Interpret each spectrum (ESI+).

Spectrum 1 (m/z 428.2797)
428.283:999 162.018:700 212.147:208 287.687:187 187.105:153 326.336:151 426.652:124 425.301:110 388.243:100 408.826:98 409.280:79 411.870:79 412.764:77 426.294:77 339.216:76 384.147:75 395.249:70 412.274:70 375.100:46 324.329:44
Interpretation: The ion is C21H43NNaO4S+. This ion alone may not settle the call. Observed at 7.4 min.

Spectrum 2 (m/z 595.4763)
255.233:999[C16H31O2+] 145.123:179[C8H17O2+] 256.238:140 217.181:122[C12H25O3+] 163.132:112[C8H19O3+] 595.482:108[precursor] 289.237:100[C16H33O4+] 235.193:95[C12H27O4+] 147.101:76[C7H15O3+] 292.149:61 561.189:52 323.139:52 169.084:47[C9H13O3+] 367.289:47 385.232:46 457.333:44 332.857:44 290.263:43 143.107:42[C8H15O2+] 433.349:41[C24H49O6+] 144.109:41 593.410:41 325.268:40 451.367:38 249.084:37 161.087:36 382.836:35 201.167:35 592.399:35 191.131:34 451.314:34 317.157:33 532.999:32 264.257:32 581.330:32 445.837:31
Interpretation: Best ion formula, uncertain: C32H67O9+. A better scan would help confirm this. Observed at 7.4 min.
Chance of each structure for C32H66O9 [M+H]+: OCCCCOCCCCOCCCCOCCCCOCCCCOCCCCOCCCCOCCCCO: 13%; CCC(O)COC(CC)COC(CC)COC(CC)COC(CC)COC(CC)COC(CC)COC(CC)CO: 10%; something else: 77%

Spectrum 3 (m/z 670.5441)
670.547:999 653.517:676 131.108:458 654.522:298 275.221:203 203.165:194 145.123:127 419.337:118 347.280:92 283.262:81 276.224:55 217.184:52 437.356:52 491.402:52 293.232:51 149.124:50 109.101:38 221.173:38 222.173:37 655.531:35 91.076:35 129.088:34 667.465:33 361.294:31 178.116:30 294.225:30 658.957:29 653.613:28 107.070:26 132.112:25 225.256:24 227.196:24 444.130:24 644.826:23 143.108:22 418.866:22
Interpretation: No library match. Tentative formulas, best first: C42H72NO5+ (score 0.44, explains 93%). Precursor loses NH3 to 653.517. Small ions: 91.076 C4H11O2+. Observed at 7.5 min.

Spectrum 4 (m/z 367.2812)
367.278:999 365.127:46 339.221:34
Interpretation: The ion is C20H40NaO4+. This ion alone may not settle the call. Observed at 7.7 min.

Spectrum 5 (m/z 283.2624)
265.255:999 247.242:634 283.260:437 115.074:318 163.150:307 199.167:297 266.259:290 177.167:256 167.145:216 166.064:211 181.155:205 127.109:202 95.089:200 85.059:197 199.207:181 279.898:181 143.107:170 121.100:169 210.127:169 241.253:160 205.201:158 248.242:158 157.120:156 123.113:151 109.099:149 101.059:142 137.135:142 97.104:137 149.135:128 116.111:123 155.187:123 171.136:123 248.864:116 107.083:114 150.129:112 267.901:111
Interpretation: The ion is C18H35O2+. Observed at 7.7 min.

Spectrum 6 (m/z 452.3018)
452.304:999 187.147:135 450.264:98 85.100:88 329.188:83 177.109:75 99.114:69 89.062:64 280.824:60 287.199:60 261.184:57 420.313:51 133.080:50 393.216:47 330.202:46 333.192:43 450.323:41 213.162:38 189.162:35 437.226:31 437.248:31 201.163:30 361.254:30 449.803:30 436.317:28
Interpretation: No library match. Formula: undetermined. Small ions: 89.062 C4H9O2+, 85.100 C6H13+. Possible markers: 89.062 (polyethylene glycol unit). Observed at 7.7 min.

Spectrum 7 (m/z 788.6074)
788.608:999[precursor] 177.112:133[C8H17O4+] 771.581:115[C40H83O13+ (loss of NH3)] 133.088:95[C6H13O3+] 772.586:74[C39H82NO13+ (loss of CH4)] 221.133:60[C17H17+] 225.258:34[C16H33+] 131.069:31[C6H11O3+] 233.176:30[C12H25O4+] 115.074:30[C6H11O2+] 547.330:29[C24H51O13+] 467.350:28 175.096:27[C8H15O4+] 184.102:26 450.222:25[C16H36NO13+] 717.520:24 117.091:24[C6H13O2+] 756.108:22 639.517:21[C38H71O7+] 467.938:21 694.780:20 325.183:20 388.728:20 658.493:19 749.443:19 399.260:18[C18H39O9+] 257.135:17[C20H17+] 267.223:17 239.151:17[C10H23O6+] 113.128:17 595.487:16 532.290:16 586.364:15 410.336:15 749.928:15 728.537:14
Interpretation: Best ion formula, uncertain: C40H86NO13+. Observed at 7.8 min.

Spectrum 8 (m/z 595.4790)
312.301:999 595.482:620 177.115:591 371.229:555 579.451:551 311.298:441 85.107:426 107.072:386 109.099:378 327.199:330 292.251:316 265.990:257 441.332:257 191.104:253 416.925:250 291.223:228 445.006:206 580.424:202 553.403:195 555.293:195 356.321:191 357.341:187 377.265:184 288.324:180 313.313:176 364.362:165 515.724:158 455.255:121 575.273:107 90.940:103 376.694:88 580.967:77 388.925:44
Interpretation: Best ion formula, uncertain: C32H67O9+. A better scan would help confirm this. Observed at 7.9 min.

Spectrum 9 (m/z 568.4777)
568.481:999[precursor] 551.455:414[C30H63O8+ (loss of NH3)] 327.201:401[C14H31O8+] 552.453:273[C29H62NO8+ (loss of CH4)] 133.087:194 89.060:119 311.285:70 265.183:68 177.119:64 99.117:58[C7H15+] 80.947:56 179.140:44 309.273:42 304.854:42 383.274:42 127.146:40 328.202:40 343.764:39 566.360:39 311.081:39 192.148:38 553.451:33 202.913:31 283.176:31[C12H27O7+] 507.441:26 551.748:20 456.718:17 311.220:16 134.086:14
Interpretation: The ion is C30H66NO8+. A better scan would help confirm this. Observed at 7.9 min.

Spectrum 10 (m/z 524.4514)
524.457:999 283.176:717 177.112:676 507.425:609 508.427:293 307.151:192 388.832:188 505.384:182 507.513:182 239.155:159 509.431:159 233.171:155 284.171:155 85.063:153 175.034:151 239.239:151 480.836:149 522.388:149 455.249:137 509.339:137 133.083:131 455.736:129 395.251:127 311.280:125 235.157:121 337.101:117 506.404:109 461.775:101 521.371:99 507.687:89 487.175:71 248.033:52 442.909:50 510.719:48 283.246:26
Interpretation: Best ion formula, uncertain: C28H62NO7+. Observed at 7.9 min.

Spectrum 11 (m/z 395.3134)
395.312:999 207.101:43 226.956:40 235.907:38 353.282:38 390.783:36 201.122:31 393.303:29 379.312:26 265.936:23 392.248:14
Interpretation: Best ion formula, uncertain: C24H43O4+. A better scan would help confirm this. Observed at 8.2 min.

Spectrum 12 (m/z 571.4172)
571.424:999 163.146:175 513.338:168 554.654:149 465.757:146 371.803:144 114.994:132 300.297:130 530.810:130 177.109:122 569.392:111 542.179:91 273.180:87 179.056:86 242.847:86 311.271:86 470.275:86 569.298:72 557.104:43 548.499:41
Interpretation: The ion is C30H60NaO8+. This ion alone may not settle the call. Observed at 8.2 min.

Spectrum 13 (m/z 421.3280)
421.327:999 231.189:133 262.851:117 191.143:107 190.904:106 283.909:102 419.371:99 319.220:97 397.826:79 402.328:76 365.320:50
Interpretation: Best ion formula, uncertain: C24H46NaO4+. This ion alone may not settle the call. Observed at 8.3 min.

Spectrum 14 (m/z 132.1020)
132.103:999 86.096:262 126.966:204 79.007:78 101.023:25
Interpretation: Likely formula C6H13NO2 ([M+H]+, ion C6H14NO2+). Observed at 8.3 min.

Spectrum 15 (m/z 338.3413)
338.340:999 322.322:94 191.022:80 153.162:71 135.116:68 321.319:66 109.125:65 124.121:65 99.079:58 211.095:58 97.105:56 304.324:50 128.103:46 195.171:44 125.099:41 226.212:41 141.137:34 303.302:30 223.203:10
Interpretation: Best ion formula, uncertain: C22H44NO+. Observed at 8.4 min.

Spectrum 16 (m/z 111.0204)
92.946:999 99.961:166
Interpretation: Best ion formula, uncertain: C2H8O3P+. A better scan would help confirm this. Observed at 8.5 min.

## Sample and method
Organism or sample type: Homo sapiens
Instrument: maXis
Extract: ethanol-water 1:1
Clinical group: healthy
Method: C18 reverse phase, ESI positive, maXis
Material: facial skin swab
Title: Shiseido skin samples
Repository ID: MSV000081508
